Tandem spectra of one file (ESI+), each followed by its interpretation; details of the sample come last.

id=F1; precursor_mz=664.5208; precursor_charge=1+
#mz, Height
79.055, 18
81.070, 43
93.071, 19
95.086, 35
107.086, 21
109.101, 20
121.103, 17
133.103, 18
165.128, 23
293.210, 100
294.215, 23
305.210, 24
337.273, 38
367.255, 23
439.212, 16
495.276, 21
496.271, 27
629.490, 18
By mass alone: 109.101 C8H13+, 107.086 C8H11+, 95.086 C7H11+, 93.071 C7H9+, 81.070 C6H9+, 79.055 C6H7+. It comes off at 370 s.

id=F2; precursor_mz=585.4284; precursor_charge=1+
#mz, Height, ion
81.071, 18, C6H9+
93.071, 12, C7H9+
95.086, 19, C7H11+
105.071, 13, C8H9+
107.085, 25, C8H11+
109.066, 13, C7H9O+
109.101, 100, C8H13+
119.087, 21, 
121.101, 21, C9H13+
133.103, 17, 
145.103, 14, 
147.119, 15, 
149.098, 13, 
157.103, 16, 
165.130, 12, 
205.159, 46, C14H21O+
211.060, 32, 
221.157, 15, 
Likely formula C40H56O3 ([M+H]+, ion C40H57O3+). Class: Prenol lipids. (p = 0.88). It comes off at 371 s.
Chance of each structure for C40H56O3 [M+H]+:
- CC(=O)CCCC(C)(C)C(=O)C=CC(C)=CC=CC(C)=CC=CC=C(C)C=CC=C(C)C=CC12OC1(C)CCCC2(C)C (0.08)
- CC(C#CC1=C(C)CC(O)CC1(C)C)=CCCC(C)=CC=CC=C(C)C=CC=C(C)C=CC12OC1(C)CC(O)CC2(C)C (0.07)
- capsanthin, CC(C=CC=C(C)C=CC(=O)C1(C)CC(O)CC1(C)C)=CC=CC=C(C)C=CC=C(C)C=CC1=C(C)CC(O)CC1(C)C (0.05)
- other (0.80)

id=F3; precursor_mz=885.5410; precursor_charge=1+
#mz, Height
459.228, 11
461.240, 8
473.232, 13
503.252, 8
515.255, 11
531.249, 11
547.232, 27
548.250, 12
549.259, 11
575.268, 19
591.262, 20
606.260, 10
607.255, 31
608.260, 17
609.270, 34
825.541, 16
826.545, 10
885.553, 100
No confident match or formula. It comes off at 371 s.

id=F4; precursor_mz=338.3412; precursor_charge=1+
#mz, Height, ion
81.070, 38, C6H9+
83.086, 58, C6H11+
85.101, 16, C6H13+
95.086, 40, C7H11+
97.101, 54, C7H13+
100.076, 16, C5H10NO+
107.086, 15, C8H11+
109.101, 29, C8H13+
111.081, 18, C7H11O+
111.117, 27, C8H15+
114.091, 21, C6H12NO+
121.101, 23, C9H13+
125.096, 15, C8H13O+
135.117, 31, C10H15+
149.133, 23, C11H17+
303.304, 34, C22H39+ (H2O + NH3 lost)
321.315, 41, C22H41O+ (NH3 lost)
338.342, 100, precursor
Likely formula C22H43NO ([M+H]+, ion C22H44NO+). Class: Fatty Acyls. (p = 0.98). It comes off at 372 s.

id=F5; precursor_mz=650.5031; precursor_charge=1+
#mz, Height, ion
79.054, 41, C6H7+
81.070, 100, C6H9+
91.054, 28, C7H7+
93.070, 62, C7H9+
95.086, 76, C7H11+
105.070, 25, C8H9+
107.085, 41, C8H11+
109.101, 40, C8H13+
119.086, 38, C9H11+
121.101, 44, C9H13+
123.117, 23, C9H15+
133.103, 32, 
135.117, 39, C10H15+
147.117, 24, C11H15+
159.117, 23, C12H15+
161.133, 28, C12H17+
293.247, 23, C19H33O2+
305.210, 37, C19H29O3+
Tentative composition C38H68NO7+. A better scan would help confirm this. (p = 0.72). It comes off at 373 s.

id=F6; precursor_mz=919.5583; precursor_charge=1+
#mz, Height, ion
504.250, 8, 
511.239, 8, C35H31N2O2+
539.228, 10, C31H31N4O5+
571.254, 22, C32H35N4O6+
572.259, 9, 
580.267, 9, 
581.239, 100, C33H33N4O6+
582.242, 44, 
599.250, 70, C33H35N4O7+
600.252, 26, 
640.286, 11, C38H42NO8+
641.269, 12, C36H39N3O8+•
859.537, 38, C53H71N4O6+ (C2H4O2 lost)
860.539, 29, 
861.543, 8, 
877.545, 18, C53H73N4O7+ (C2H2O lost)
878.550, 10, 
919.571, 8, 
Tentative composition C55H75N4O8+. A better scan would help confirm this. (p = 0.65). It comes off at 373 s.

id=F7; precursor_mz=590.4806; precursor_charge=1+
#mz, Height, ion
79.055, 12, C6H7+
81.070, 38, C6H9+
93.070, 18, C7H9+
95.085, 26, C7H11+
105.070, 14, C8H9+
107.086, 18, C8H11+
109.101, 17, C8H13+
121.101, 19, C9H13+
133.101, 16, C10H13+
135.117, 13, C10H15+
145.102, 14, C11H13+
147.117, 22, C11H15+
275.200, 58, C18H27O2+
277.216, 87, C18H29O2+
278.219, 14, 
293.211, 28, C18H29O3+
295.226, 100, C18H31O3+
296.229, 22, 
Likely formula C36H60O5 ([M+NH4]+, ion C36H64NO5+). A better scan would help confirm this. (p = 0.81). It comes off at 374 s.

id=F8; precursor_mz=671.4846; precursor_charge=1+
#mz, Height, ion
81.071, 26, C6H9+
85.102, 9, C6H13+
89.060, 9, 
95.086, 13, C7H11+
97.102, 10, C7H13+
109.102, 10, C8H13+
117.092, 9, C6H13O2+
209.117, 10, C12H17O3+
247.133, 10, C15H19O3+
293.136, 100, C14H22NaO5+
335.223, 10, C20H31O4+
337.277, 11, 
391.252, 12, 
431.284, 31, 
542.390, 43, C32H55NaO5+•
583.397, 87, C34H56NaO6+ (C5H12O lost)
584.410, 34, 
653.485, 12, 
Tentative composition C39H68NaO7+. (p = 0.62). It comes off at 376 s.

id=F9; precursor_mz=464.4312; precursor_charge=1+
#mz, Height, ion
83.086, 4, 
85.101, 18, C6H13+
89.060, 100, 
97.102, 4, C7H13+
107.071, 6, C4H11O3+
111.117, 2, 
133.086, 38, 
134.090, 3, 
136.076, 2, 
151.097, 6, C6H15O4+
177.114, 9, 
195.123, 40, C8H19O5+
239.151, 2, 
337.279, 3, 
447.351, 6, 
447.402, 27, C26H55O5+ (NH3 lost)
448.361, 3, 
448.408, 14, 
[M+NH4]+ of C26H54O5; a weak lead is 2-[2-[2-(2-octadecoxyethoxy)ethoxy]ethoxy]ethanol, CCCCCCCCCCCCCCCCCCOCCOCCOCCOCCO or something close to it. Class: Organooxygen compounds. (p = 0.69). It comes off at 377 s.
Chance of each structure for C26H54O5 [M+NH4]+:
- 2-[2-[2-(2-octadecoxyethoxy)ethoxy]ethoxy]ethanol, CCCCCCCCCCCCCCCCCCOCCOCCOCCOCCO (0.69)
- other (0.31)

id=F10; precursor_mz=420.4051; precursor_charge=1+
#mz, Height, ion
83.086, 5, C6H11+
85.101, 13, C6H13+
86.105, 1, 
89.060, 100, 
89.954, 1, 
90.064, 5, 
97.102, 5, C7H13+
107.070, 8, C4H11O3+
111.118, 2, 
125.133, 1, 
133.086, 27, 
134.090, 1, 
151.096, 58, C6H15O4+
152.101, 4, 
195.124, 1, 
270.940, 1, 
403.378, 10, C24H51O4+ (NH3 lost)
404.385, 2, 
[M+NH4]+ of C24H50O4; a weak lead is 2-[2-(2-octadecoxyethoxy)ethoxy]ethanol, CCCCCCCCCCCCCCCCCCOCCOCCOCCO or something close to it. Class: Organooxygen compounds. (p = 0.66). It comes off at 377 s.
Chance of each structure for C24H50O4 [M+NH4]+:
- 2-[2-(2-octadecoxyethoxy)ethoxy]ethanol, CCCCCCCCCCCCCCCCCCOCCOCCOCCO (0.66)
- CC(C)CCCCCCCCCCCCCCCOCCOCCOCCO (in silico) (0.03)
- other (0.31)

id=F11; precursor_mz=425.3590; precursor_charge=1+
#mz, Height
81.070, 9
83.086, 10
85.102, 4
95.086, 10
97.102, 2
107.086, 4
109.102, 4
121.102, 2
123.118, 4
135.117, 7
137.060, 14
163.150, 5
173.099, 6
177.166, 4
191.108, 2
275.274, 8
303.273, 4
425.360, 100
By mass alone: 135.117 C10H15+, 121.102 C9H13+, 109.102 C8H13+, 107.086 C8H11+, 97.102 C7H13+, 95.086 C7H11+, 85.102 C6H13+, 83.086 C6H11+, 81.070 C6H9+. It comes off at 377 s.

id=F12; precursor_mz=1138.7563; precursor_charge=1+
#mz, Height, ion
83.050, 10, C5H7O+
107.049, 33, C7H7O+
149.060, 14, C9H9O2+
163.112, 57, C11H15O+
205.126, 15, 
219.175, 100, C15H23O+
220.178, 15, 
415.174, 13, C23H27O7+
563.227, 68, 
564.234, 22, 
619.290, 27, 
620.293, 12, 
675.353, 25, C40H51O9+
676.352, 11, C39H50NO9+
729.292, 20, C41H45O12+
730.291, 11, C40H44NO12+
731.414, 26, C44H59O9+
732.420, 13, 
Tentative composition C69H104NO12+. (p = 0.55). It comes off at 378 s.
Chance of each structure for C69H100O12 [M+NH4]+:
- CC(C)(C)c1cc(CCC(=O)OC(OC(=O)CCc2cc(C(C)(C)C)c(O)c(C(C)(C)C)c2)(OC(=O)CCc2cc(C(C)(C)C)c(O)c(C(C)(C)C)c2)OC(=O)CCc2cc(C(C)(C)C)c(O)c(C(C)(C)C)c2)cc(C(C)(C)C)c1O (0.11)
- CC(C)(C)c1cc(CCC(=O)OCC(COC(=O)CCc2cc(C(C)(C)C)c(O)c(C(C)(C)C)c2)(COC(=O)CCc2cc(C(C)(C)C)c(O)c(C(C)(C)C)c2)COC(=O)CCc2cc(C(C)(C)C)c(O)c(C(C)(C)C)c2)ccc1O (0.09)
- other (0.80)

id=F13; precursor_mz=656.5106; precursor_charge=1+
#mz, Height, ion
81.071, 19, C6H9+
83.086, 9, C6H11+
89.060, 10, 
95.086, 12, C7H11+
111.045, 24, 
137.060, 96, C8H9O2+
231.178, 24, 
249.188, 21, 
277.179, 100, C17H25O3+
278.188, 20, C17H26O3+•
283.112, 24, 
295.190, 43, C17H27O4+
301.123, 29, 
313.273, 60, C19H37O3+
314.281, 18, 
589.446, 95, C36H61O6+ (CH9NO2 lost)
590.450, 43, 
621.486, 9, 
Likely formula C37H66O8 ([M+NH4]+, ion C37H70NO8+). (p = 0.80). It comes off at 379 s.

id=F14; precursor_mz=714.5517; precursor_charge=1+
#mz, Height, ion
81.070, 4, C6H9+
93.070, 3, 
94.065, 4, C6H8N+
95.086, 3, 
107.086, 3, 
121.101, 4, C9H13+
233.226, 3, 
245.226, 4, 
250.253, 8, C17H32N+
262.253, 100, C18H32N+
263.256, 21, 
272.258, 4, C16H34NO2+
280.263, 8, C18H34NO+
516.477, 15, C34H62NO2+
517.481, 7, 
518.492, 4, C34H64NO2+
534.488, 9, C34H64NO3+
535.491, 4, 
Tentatively the lipid HexCer 34:2;O3 (C40H75NO9, [M+H]+). (p = 0.52). It comes off at 379 s.

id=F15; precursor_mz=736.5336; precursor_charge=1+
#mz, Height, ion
134.983, 1, 
185.045, 1, C8H9O5+
320.256, 2, 
482.309, 3, 
483.312, 1, 
556.473, 1, C34H63NNaO3+
574.492, 1, 
736.534, 100, precursor
Tentative composition C40H75NNaO9+. (p = 0.68). It comes off at 379 s.

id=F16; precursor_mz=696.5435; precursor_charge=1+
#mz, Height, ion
81.070, 4, C6H9+
91.054, 3, 
93.070, 3, 
94.065, 4, C6H8N+
95.086, 5, C7H11+
107.086, 3, 
119.086, 17, C9H11+
121.101, 4, C9H13+
245.227, 4, 
250.253, 6, C17H32N+
262.253, 100, C18H32N+
263.256, 20, 
272.258, 3, 
280.263, 7, C18H34NO+
516.478, 13, C34H62NO2+
517.481, 6, 
518.492, 5, C34H64NO2+
534.487, 3, 
Tentatively the lipid HexCer 34:3;O2 (C40H73NO8, [M+H]+). (p = 0.55). It comes off at 380 s.

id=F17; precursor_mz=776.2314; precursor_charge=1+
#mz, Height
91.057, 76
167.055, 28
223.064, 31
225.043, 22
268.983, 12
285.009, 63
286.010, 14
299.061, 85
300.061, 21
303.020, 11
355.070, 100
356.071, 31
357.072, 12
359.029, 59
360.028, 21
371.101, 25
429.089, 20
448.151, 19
Reads as siloxane background ion. (p = 0.95). It comes off at 381 s.

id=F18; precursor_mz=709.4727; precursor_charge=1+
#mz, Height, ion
81.070, 20, C6H9+
83.086, 6, C6H11+
95.086, 19, C7H11+
109.101, 8, C8H13+
134.982, 100, CH5NaO4P+
145.029, 7, C9H5O2+
177.055, 41, C10H9O3+
178.059, 8, 
439.203, 6, 
453.246, 5, 
495.263, 6, 
551.326, 7, 
575.504, 15, 
576.507, 9, 
597.485, 69, 
598.489, 34, 
599.498, 13, C37H68NaO4+
709.478, 24, precursor
[M+Na]+ of C38H71O8P; probably CCCCCC=CCC=CCCCCCCCC(=O)OC(COC(=O)CCCCCCCCCCCCCCC)COP(=O)(O)OC or a near isomer. Class: Glycerophospholipids. (p = 0.89). It comes off at 382 s.
Chance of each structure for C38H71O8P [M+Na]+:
- CCCCCC=CCC=CCCCCCCCC(=O)OC(COC(=O)CCCCCCCCCCCCCCC)COP(=O)(O)OC (0.13)
- CCCCCC=CCC=CCCCCCCCCCC(=O)OC(COC(=O)CCCCCCCCCCCCC)COP(=O)(O)OC (0.04)
- CCCCCCC=CCC=CCCCCCCCC(=O)OC(COC(=O)CCCCCCCCCCCCCC)COP(=O)(O)OC (0.04)
- other (0.79)

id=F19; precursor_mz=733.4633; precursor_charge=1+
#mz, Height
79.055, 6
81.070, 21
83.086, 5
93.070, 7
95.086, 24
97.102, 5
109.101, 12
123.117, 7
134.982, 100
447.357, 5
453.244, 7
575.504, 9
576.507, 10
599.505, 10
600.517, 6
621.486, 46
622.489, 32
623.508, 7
By mass alone: 123.117 C9H15+, 109.101 C8H13+, 97.102 C7H13+, 95.086 C7H11+, 93.070 C7H9+, 83.086 C6H11+, 81.070 C6H9+, 79.055 C6H7+. It comes off at 382 s.

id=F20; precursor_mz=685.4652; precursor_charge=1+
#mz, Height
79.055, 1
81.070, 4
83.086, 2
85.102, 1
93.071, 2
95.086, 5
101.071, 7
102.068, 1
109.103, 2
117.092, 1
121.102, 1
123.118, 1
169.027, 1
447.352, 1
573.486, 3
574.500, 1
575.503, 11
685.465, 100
Tentative composition C41H65O8+. Another ion of the same compound would help confirm this. It comes off at 383 s.

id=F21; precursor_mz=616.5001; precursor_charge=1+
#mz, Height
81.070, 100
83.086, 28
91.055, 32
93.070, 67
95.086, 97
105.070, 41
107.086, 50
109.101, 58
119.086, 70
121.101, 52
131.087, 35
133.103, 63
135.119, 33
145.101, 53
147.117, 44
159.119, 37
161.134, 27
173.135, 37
Tentative composition C39H67O5+. It comes off at 383 s.

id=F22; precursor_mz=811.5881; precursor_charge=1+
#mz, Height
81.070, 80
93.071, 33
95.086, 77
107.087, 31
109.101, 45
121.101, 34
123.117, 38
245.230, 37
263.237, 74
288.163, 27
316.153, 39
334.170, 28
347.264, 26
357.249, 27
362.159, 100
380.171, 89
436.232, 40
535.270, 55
By mass alone: 123.117 C9H15+, 121.101 C9H13+, 109.101 C8H13+, 107.087 C8H11+, 95.086 C7H11+, 93.071 C7H9+, 81.070 C6H9+. It comes off at 383 s.

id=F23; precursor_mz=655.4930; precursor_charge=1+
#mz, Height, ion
81.071, 11, C6H9+
83.086, 8, C6H11+
93.071, 3, C7H9+
95.086, 5, C7H11+
105.070, 3, C8H9+
107.086, 3, C8H11+
121.102, 3, C9H13+
167.965, 2, 
235.133, 5, C14H19O3+
275.202, 2, C18H27O2+
285.126, 2, 
313.748, 2, 
319.230, 11, 
333.238, 16, C19H34NaO3+
375.257, 4, 
377.233, 2, C22H33O5+
499.250, 10, 
655.490, 100, precursor
Likely formula C39H68O6 ([M+Na]+, ion C39H68NaO6+). A better scan would help confirm this. (p = 0.78). It comes off at 383 s.

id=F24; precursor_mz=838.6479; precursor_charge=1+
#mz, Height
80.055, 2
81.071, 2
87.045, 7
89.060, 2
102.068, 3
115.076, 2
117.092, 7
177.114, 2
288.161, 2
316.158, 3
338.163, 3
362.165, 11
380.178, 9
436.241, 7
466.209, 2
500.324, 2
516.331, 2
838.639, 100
By mass alone: 115.076 C6H11O2+, 89.060 C4H9O2+, 87.045 C4H7O2+, 81.071 C6H9+. It comes off at 384 s.

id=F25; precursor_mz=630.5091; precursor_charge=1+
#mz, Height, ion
81.070, 50, C6H9+
83.086, 24, C6H11+
93.070, 32, C7H9+
95.086, 30, C7H11+
107.085, 30, C8H11+
109.102, 26, C8H13+
119.086, 27, C9H11+
121.101, 34, C9H13+
133.101, 24, C10H13+
135.117, 30, C10H15+
147.117, 27, C11H15+
163.112, 26, C11H15O+
179.143, 58, C12H19O+
275.200, 100, C18H27O2+
276.204, 32, 
277.216, 28, C18H29O2+
307.226, 42, C19H31O3+
337.273, 46, C21H37O3+
Likely formula C39H64O5 ([M+NH4]+, ion C39H68NO5+). (p = 0.76). It comes off at 384 s.

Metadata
Source: Zea mays
MS platform: Q-Exactive
Preparation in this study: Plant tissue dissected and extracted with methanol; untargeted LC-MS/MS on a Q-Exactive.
Treatment: untreated control
Material: corn plant tissue
Extract: methanol
Dataset: Corn-Bacillus Interaction V
